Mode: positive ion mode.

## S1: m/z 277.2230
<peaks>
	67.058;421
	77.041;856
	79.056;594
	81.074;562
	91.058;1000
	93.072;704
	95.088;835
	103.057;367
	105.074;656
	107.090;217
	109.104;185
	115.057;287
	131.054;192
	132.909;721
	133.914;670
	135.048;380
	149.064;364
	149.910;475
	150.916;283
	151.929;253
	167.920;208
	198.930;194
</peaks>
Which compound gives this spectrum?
No formula scored well. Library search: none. Observed at 112 s.

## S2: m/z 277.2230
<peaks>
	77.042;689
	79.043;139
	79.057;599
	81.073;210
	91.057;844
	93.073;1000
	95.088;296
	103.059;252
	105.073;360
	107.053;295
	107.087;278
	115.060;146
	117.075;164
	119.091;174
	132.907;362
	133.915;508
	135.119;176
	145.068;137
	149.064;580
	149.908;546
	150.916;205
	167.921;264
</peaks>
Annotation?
No formula scored well. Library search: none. Observed at 116 s.

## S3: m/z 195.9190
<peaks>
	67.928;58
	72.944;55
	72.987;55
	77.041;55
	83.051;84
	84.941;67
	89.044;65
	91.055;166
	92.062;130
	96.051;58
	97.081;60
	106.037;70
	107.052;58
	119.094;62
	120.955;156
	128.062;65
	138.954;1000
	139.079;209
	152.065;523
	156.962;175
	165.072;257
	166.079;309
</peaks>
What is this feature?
Reads as inorganic or metal-containing ion. This scan alone may not settle the call. (p = 0.78). Observed at 127 s.

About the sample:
Organism: Bacillus velezensis and Gaeumannomyces graminis
Mass spectrometer: Xevo G2 Q-Tof
Preparation in this study: Extracts from agar cultures analysed by LC-MS on a Xevo G2 Q-Tof, centroid data; three injections per sample.
Treatment: co-culture with G. graminis
Setting: co-culture zone, pathogen side
Dataset: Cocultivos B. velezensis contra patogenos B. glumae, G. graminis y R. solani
